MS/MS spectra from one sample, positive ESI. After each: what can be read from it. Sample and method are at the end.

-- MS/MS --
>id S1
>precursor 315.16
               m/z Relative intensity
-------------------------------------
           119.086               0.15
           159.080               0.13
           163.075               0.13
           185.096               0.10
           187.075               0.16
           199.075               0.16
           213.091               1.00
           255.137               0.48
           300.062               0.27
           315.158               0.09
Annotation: Reads as calcium adduct ion (CaC16H28O2Na+). Confidence 0.64. Observed at 4.4 min.

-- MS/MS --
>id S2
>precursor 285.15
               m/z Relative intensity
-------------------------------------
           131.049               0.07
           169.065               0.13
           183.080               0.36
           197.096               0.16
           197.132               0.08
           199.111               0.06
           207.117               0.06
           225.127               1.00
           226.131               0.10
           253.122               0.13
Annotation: No annotation. Observed at 4.4 min.

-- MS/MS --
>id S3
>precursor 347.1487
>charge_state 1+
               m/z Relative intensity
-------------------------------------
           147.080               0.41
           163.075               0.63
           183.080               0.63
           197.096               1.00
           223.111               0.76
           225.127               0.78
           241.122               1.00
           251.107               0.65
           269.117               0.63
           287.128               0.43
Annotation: Unknown. Observed at 4.4 min.

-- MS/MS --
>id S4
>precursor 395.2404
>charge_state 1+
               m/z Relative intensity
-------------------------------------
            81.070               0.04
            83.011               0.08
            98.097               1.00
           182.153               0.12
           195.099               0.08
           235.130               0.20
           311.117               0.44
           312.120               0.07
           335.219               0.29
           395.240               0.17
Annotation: Fragments with one fitting formula: 98.097 C6H12N+. Observed at 4.4 min.

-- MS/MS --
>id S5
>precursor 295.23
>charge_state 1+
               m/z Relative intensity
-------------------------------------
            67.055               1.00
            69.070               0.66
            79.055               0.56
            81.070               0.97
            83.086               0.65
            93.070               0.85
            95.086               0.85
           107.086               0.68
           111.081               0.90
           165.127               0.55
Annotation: Fragments with one fitting formula: 95.086 C7H11+, 93.070 C7H9+, 83.086 C6H11+, 81.070 C6H9+, 79.055 C6H7+, 69.070 C5H9+, 67.055 C5H7+. Observed at 4.4 min.

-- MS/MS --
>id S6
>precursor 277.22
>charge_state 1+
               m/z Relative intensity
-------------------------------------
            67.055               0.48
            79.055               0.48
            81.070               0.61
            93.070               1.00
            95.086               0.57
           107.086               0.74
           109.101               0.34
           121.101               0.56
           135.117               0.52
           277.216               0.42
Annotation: Fragments with one fitting formula: 67.055 C5H7+. Observed at 4.4 min.

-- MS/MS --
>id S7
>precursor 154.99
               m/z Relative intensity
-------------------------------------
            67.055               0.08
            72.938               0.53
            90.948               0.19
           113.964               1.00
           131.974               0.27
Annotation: Likely inorganic or metal-containing ion. Confidence 0.80. Observed at 4.4 min.

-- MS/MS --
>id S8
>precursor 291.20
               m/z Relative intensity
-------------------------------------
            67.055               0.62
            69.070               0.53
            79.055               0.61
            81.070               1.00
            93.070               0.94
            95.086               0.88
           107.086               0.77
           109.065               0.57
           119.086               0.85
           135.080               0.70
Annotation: Fragments with one fitting formula: 81.070 C6H9+, 79.055 C6H7+, 69.070 C5H9+, 67.055 C5H7+. Observed at 4.4 min.

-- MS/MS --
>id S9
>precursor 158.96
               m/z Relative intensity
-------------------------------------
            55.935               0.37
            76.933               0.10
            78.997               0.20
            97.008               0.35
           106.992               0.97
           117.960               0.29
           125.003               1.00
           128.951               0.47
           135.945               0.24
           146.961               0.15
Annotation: Reads as calcium adduct ion (CaC4H2NO2Na+). Confidence 0.69. Observed at 4.4 min.

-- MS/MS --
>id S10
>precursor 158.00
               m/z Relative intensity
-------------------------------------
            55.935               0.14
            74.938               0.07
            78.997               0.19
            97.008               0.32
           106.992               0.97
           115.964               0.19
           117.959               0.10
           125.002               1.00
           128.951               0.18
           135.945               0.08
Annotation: Likely inorganic or metal-containing ion. A better scan would help confirm this. Confidence 0.78. Observed at 4.5 min.

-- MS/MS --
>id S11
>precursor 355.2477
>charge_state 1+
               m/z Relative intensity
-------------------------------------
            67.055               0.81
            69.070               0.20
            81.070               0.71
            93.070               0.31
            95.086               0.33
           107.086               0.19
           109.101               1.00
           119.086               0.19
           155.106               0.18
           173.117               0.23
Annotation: Fragments with one fitting formula: 119.086 C9H11+, 109.101 C8H13+, 107.086 C8H11+, 95.086 C7H11+, 93.070 C7H9+, 81.070 C6H9+, 69.070 C5H9+, 67.055 C5H7+. Observed at 4.5 min.

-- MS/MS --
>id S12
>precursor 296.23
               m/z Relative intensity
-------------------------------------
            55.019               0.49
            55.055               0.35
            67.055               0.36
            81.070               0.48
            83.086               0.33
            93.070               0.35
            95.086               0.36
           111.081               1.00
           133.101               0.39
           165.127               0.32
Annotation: The ion is C18H31O3+. What was isolated is the M+1 isotope of that ion. Confidence 0.94. Observed at 4.5 min.

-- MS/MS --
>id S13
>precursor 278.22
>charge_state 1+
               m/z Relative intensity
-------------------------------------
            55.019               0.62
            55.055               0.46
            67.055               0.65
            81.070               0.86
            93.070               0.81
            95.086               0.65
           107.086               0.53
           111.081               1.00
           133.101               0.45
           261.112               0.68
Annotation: Fragments with one fitting formula: 95.086 C7H11+, 81.070 C6H9+, 67.055 C5H7+, 55.055 C4H7+, 55.019 C3H3O+. Observed at 4.5 min.

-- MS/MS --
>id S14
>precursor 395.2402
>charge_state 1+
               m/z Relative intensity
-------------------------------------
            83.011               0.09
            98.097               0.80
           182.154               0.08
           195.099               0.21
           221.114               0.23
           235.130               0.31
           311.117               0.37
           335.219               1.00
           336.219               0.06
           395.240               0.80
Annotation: Fragments with one fitting formula: 98.097 C6H12N+. Observed at 4.5 min.

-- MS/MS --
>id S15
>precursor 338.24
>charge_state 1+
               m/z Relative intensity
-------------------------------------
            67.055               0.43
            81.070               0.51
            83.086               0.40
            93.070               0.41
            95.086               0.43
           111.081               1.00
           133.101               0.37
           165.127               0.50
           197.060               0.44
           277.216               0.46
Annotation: Best ion formula, uncertain: C20H33O4+. What was isolated is the M+1 isotope of that ion. Confidence 0.65. Observed at 4.5 min.

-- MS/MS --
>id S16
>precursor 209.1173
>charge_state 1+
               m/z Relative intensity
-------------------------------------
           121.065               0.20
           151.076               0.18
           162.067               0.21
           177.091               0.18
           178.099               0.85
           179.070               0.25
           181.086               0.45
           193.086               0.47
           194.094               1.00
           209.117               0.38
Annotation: Unassigned. Observed at 4.5 min.

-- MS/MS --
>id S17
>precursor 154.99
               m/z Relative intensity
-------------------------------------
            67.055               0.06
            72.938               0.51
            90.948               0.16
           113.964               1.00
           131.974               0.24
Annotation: Likely inorganic or metal-containing ion. Confidence 0.80. Observed at 4.5 min.

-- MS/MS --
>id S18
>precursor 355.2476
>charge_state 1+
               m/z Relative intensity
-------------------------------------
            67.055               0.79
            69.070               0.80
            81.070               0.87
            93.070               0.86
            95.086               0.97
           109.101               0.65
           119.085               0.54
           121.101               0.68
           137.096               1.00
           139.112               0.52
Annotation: Fragments with one fitting formula: 119.085 C9H11+, 109.101 C8H13+, 95.086 C7H11+, 93.070 C7H9+, 81.070 C6H9+, 69.070 C5H9+, 67.055 C5H7+. Observed at 4.5 min.

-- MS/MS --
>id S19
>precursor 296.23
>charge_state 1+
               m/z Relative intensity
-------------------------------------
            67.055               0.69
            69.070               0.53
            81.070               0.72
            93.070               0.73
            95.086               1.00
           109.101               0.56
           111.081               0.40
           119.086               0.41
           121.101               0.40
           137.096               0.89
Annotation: The ion is C18H31O3+. What was isolated is the M+1 isotope of that ion. Confidence 0.96. Observed at 4.5 min.

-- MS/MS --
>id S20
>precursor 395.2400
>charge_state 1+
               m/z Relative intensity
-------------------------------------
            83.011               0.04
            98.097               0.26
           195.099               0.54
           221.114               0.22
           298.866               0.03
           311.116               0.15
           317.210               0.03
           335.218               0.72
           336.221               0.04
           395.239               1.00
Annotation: Fragments with one fitting formula: 98.097 C6H12N+. Observed at 4.5 min.

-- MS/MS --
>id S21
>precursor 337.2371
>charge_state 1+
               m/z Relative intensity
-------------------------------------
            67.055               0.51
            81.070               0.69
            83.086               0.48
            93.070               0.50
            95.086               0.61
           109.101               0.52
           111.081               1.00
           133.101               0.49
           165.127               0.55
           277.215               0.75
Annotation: Fragments with one fitting formula: 133.101 C10H13+, 109.101 C8H13+, 95.086 C7H11+, 93.070 C7H9+, 83.086 C6H11+, 81.070 C6H9+, 67.055 C5H7+. Observed at 4.5 min.

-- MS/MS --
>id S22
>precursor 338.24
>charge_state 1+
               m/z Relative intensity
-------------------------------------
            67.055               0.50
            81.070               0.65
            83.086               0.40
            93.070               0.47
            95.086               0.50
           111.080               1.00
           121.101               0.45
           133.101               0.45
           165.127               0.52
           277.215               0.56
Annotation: Fragments with one fitting formula: 133.101 C10H13+, 95.086 C7H11+, 93.070 C7H9+, 83.086 C6H11+, 81.070 C6H9+, 67.055 C5H7+. Observed at 4.6 min.

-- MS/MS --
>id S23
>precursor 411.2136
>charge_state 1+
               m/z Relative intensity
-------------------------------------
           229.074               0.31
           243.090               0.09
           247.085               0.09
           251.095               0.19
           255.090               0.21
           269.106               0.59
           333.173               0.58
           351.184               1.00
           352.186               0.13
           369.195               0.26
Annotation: No annotation. Observed at 4.6 min.

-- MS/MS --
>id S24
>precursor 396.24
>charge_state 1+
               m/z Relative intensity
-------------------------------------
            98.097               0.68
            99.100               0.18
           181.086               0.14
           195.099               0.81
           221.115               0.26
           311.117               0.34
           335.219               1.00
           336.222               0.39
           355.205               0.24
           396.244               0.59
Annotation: Fragments with one fitting formula: 98.097 C6H12N+. Observed at 4.6 min.

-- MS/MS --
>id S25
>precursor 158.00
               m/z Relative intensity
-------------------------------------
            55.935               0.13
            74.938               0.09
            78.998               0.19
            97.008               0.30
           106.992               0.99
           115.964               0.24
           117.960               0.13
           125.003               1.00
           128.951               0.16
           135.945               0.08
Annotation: Likely inorganic or metal-containing ion. A better scan would help confirm this. Confidence 0.78. Observed at 4.6 min.

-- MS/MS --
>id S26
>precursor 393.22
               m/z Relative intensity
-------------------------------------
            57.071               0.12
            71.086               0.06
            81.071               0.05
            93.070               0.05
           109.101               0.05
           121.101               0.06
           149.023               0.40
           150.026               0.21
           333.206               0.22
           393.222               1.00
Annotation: Fragments with one fitting formula: 109.101 C8H13+, 93.070 C7H9+, 81.071 C6H9+, 71.086 C5H11+, 57.071 C4H9+. Observed at 4.6 min.

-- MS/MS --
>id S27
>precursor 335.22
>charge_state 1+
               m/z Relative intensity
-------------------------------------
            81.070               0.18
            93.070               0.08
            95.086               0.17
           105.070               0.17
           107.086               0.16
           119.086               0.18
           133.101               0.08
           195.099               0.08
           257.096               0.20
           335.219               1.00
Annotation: Fragments with one fitting formula: 133.101 C10H13+, 119.086 C9H11+, 107.086 C8H11+, 105.070 C8H9+, 95.086 C7H11+, 93.070 C7H9+, 81.070 C6H9+. Observed at 4.6 min.

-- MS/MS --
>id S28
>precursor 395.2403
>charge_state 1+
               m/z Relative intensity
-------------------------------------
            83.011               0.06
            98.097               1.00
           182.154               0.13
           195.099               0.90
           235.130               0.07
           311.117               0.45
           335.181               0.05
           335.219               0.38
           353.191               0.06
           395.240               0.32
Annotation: Fragments with one fitting formula: 98.097 C6H12N+. Observed at 4.6 min.

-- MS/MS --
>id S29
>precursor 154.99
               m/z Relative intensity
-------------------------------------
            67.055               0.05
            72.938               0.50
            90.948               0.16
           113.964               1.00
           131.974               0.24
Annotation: Likely inorganic or metal-containing ion. Confidence 0.80. Observed at 4.6 min.

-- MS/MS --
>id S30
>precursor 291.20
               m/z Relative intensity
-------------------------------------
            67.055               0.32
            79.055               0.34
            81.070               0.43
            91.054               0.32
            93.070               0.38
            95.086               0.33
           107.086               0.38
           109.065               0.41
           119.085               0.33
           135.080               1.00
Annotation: Fragments with one fitting formula: 91.054 C7H7+, 81.070 C6H9+, 79.055 C6H7+, 67.055 C5H7+. Commonly read as 91.054 (benzyl or tropylium), though other structures fit. Observed at 4.6 min.

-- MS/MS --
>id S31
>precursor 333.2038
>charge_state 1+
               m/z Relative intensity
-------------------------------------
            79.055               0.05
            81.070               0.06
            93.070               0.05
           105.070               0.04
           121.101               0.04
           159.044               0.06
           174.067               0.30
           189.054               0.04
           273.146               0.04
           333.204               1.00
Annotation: Fragments with one fitting formula: 105.070 C8H9+, 93.070 C7H9+, 81.070 C6H9+, 79.055 C6H7+. Observed at 4.6 min.

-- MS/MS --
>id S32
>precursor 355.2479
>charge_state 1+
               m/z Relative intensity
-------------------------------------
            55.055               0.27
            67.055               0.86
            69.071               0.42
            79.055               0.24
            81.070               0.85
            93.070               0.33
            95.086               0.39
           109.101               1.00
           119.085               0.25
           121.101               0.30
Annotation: Fragments with one fitting formula: 119.085 C9H11+, 109.101 C8H13+, 95.086 C7H11+, 93.070 C7H9+, 81.070 C6H9+, 69.071 C5H9+, 67.055 C5H7+, 55.055 C4H7+. Observed at 4.6 min.

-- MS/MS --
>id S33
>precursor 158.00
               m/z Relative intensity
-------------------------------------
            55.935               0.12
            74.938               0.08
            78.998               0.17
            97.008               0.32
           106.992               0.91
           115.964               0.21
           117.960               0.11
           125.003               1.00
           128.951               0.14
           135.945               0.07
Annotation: Likely inorganic or metal-containing ion. A better scan would help confirm this. Confidence 0.78. Observed at 4.6 min.

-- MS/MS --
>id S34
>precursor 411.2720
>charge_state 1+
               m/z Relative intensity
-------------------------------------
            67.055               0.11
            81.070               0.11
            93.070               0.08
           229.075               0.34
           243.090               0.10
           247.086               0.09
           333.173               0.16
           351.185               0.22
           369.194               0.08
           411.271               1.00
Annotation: Fragments with one fitting formula: 93.070 C7H9+, 81.070 C6H9+, 67.055 C5H7+. Observed at 4.6 min.

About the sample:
Source: Euphorbiaceae
Instrument: Q-Exactive Plus
Preparation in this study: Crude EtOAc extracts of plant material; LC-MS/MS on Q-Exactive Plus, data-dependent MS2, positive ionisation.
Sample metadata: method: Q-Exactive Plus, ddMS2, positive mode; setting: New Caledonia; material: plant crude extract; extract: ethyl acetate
Data set: New Caledonian Euphorbiaceae part2
Accession: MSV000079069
